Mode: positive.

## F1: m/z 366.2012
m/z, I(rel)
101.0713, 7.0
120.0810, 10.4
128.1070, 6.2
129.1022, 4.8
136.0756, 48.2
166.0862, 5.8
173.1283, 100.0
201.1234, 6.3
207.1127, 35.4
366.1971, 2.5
By mass alone: 173.1283 C8H17N2O2+, 136.0756 C8H10NO+, 128.1070 C7H14NO+, 120.0810 C8H10N+, 101.0713 C4H9N2O+. Often a marker: 136.0756 (tyrosine immonium); isomers are possible. No confident formula. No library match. Eluted at 1.9 min.

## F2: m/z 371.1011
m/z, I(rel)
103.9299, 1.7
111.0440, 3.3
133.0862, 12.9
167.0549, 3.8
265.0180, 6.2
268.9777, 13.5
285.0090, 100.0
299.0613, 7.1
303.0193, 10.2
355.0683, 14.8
Likely siloxane background ion. Confidence 0.95. Eluted at 1.9 min.

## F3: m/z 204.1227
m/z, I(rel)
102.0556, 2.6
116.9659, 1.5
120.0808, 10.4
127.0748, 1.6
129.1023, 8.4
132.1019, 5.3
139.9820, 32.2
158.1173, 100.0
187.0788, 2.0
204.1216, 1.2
By mass alone: 158.1173 C8H16NO2+, 132.1019 C6H14NO2+, 129.1023 C6H13N2O+. No confident formula. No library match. Eluted at 1.9 min.

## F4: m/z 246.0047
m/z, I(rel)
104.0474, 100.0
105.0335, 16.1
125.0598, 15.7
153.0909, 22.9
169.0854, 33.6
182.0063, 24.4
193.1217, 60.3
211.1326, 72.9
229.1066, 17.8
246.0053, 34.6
No confident formula. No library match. Eluted at 1.9 min.

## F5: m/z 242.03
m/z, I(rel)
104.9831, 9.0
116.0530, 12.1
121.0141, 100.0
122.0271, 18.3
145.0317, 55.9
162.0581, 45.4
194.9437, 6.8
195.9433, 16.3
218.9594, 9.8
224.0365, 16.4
No confident formula. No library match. Eluted at 1.9 min.

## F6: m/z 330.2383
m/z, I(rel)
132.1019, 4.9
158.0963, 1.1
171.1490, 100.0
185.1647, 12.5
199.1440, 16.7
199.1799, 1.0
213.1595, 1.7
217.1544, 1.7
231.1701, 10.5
By mass alone: 171.1490 C9H19N2O+. No confident formula. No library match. Eluted at 2.0 min.

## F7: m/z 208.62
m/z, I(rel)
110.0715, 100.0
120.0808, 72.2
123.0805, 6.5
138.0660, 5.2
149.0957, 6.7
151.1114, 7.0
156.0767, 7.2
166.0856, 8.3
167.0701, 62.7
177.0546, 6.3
No confident formula. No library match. Eluted at 2.0 min.

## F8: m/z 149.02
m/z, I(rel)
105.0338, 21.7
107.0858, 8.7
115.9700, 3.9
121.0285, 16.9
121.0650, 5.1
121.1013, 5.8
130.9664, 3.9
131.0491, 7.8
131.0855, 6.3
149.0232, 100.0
No confident formula. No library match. Eluted at 2.0 min.

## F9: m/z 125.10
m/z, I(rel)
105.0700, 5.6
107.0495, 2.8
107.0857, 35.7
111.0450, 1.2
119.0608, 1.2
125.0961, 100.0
No confident formula. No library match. Eluted at 2.0 min.

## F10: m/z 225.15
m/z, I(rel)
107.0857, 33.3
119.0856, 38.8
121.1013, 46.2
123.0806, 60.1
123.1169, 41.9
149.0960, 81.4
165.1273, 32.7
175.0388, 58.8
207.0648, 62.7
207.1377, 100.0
By mass alone: 165.1273 C11H17O+, 149.0960 C10H13O+, 123.1169 C9H15+, 123.0806 C8H11O+, 119.0856 C9H11+, 107.0857 C8H11+. No confident formula. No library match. Eluted at 1.9 min.

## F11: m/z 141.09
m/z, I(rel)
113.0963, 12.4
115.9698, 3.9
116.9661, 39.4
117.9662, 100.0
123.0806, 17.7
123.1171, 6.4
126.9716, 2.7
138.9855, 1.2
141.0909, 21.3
By mass alone: 123.0806 C8H11O+, 113.0963 C7H13O+. No confident formula. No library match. Eluted at 1.9 min.

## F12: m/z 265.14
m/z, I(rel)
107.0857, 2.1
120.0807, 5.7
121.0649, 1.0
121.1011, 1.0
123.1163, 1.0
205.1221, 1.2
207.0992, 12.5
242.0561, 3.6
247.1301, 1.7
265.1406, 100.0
By mass alone: 123.1163 C9H15+, 107.0857 C8H11+. No confident formula. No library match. Eluted at 2.0 min.

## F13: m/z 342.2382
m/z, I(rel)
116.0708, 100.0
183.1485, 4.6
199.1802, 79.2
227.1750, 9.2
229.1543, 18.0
By mass alone: 116.0708 C5H10NO2+. No confident formula. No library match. Eluted at 2.0 min.

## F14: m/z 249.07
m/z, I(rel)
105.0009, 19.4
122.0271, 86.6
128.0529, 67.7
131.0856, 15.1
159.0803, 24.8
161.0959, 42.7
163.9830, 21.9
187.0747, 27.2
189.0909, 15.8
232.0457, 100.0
By mass alone: 131.0856 C10H11+. No confident formula. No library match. Eluted at 2.1 min.

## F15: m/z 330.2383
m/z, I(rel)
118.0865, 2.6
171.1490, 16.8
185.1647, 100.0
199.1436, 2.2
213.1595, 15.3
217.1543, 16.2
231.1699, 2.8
By mass alone: 171.1490 C9H19N2O+. No confident formula. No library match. Eluted at 1.9 min.

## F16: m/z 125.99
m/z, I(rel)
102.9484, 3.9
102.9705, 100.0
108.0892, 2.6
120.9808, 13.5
Likely inorganic or metal-containing ion. Confidence 0.80. Eluted at 2.0 min.

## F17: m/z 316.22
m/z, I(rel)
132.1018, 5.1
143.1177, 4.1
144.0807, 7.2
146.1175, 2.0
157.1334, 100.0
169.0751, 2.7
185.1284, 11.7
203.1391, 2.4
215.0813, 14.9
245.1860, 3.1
By mass alone: 132.1018 C6H14NO2+. No confident formula. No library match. Eluted at 2.1 min.

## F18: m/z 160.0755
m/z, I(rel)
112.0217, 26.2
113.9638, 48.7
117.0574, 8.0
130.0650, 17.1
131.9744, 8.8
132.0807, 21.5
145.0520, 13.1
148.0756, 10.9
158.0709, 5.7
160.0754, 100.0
By mass alone: 132.0807 C9H10N+, 130.0650 C9H8N+. Often a marker: 130.0650 (indole methylene); isomers are possible. No confident formula. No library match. Eluted at 1.9 min.

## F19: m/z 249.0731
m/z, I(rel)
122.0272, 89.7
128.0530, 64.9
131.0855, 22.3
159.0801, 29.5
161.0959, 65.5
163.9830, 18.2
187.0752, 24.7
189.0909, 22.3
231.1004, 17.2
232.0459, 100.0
No confident formula. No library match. Eluted at 2.0 min.

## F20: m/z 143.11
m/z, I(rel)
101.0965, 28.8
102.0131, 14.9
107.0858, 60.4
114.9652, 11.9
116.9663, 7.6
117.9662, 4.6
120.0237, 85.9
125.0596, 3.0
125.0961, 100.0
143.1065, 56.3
No confident formula. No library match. Eluted at 2.0 min.

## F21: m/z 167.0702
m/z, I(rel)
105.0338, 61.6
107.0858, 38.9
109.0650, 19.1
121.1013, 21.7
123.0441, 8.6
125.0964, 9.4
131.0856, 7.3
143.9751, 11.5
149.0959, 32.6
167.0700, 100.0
By mass alone: 123.0441 C7H7O2+, 109.0650 C7H9O+, 107.0858 C8H11+. No confident formula. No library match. Eluted at 1.9 min.

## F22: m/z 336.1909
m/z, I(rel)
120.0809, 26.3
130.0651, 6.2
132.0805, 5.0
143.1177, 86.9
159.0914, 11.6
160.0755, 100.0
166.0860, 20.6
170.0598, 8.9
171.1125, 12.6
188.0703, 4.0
By mass alone: 171.1125 C8H15N2O2+, 159.0914 C10H11N2+, 143.1177 C7H15N2O+, 132.0805 C9H10N+, 130.0651 C9H8N+, 120.0809 C8H10N+. Often a marker: 120.0809 (phenylalanine immonium); isomers are possible. No confident formula. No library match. Eluted at 2.0 min.

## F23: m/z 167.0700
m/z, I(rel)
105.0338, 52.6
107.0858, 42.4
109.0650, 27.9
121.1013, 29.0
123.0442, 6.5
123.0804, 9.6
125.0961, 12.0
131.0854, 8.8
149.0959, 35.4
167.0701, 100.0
By mass alone: 123.0804 C8H11O+, 123.0442 C7H7O2+, 109.0650 C7H9O+, 107.0858 C8H11+. No confident formula. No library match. Eluted at 2.0 min.

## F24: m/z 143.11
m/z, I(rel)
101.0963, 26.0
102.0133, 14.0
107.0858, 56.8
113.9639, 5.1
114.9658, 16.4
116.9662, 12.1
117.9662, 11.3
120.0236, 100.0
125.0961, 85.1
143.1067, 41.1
No confident formula. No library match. Eluted at 1.9 min.

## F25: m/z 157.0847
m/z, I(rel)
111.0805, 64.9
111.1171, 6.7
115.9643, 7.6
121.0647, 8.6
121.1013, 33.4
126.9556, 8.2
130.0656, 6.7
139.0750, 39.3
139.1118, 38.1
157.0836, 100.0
By mass alone: 111.0805 C7H11O+. No confident formula. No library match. Eluted at 2.0 min.

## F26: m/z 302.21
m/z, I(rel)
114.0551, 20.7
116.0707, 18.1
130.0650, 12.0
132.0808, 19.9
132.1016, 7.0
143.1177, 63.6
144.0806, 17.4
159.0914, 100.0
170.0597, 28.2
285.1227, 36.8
By mass alone: 144.0806 C10H10N+, 132.1016 C6H14NO2+, 132.0808 C9H10N+, 130.0650 C9H8N+, 116.0707 C5H10NO2+, 114.0551 C5H8NO2+. No confident formula. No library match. Eluted at 1.9 min.

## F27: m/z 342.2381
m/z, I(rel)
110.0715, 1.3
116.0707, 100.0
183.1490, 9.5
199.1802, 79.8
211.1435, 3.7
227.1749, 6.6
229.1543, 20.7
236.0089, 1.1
By mass alone: 116.0707 C5H10NO2+. No confident formula. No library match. Eluted at 2.1 min.

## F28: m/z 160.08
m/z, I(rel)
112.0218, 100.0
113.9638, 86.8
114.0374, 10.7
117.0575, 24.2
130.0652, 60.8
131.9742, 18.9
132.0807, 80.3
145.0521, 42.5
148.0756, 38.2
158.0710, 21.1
No confident formula. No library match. Eluted at 2.0 min.

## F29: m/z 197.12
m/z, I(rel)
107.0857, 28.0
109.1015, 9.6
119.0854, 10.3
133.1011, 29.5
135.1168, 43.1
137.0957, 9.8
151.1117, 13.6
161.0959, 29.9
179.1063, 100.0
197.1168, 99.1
No confident formula. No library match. Eluted at 1.9 min.

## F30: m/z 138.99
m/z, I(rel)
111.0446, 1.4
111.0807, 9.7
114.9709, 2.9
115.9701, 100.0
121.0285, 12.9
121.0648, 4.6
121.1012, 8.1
No confident formula. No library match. Eluted at 1.9 min.

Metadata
The study covers: Homo sapiens, Felis catus
MS platform: qExactive
Study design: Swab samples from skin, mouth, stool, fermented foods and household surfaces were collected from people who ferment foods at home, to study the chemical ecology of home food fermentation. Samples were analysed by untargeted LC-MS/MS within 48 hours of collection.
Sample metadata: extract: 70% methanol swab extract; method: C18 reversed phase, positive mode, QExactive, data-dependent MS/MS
Project: Fermentation Festival Samples GNPS
MassIVE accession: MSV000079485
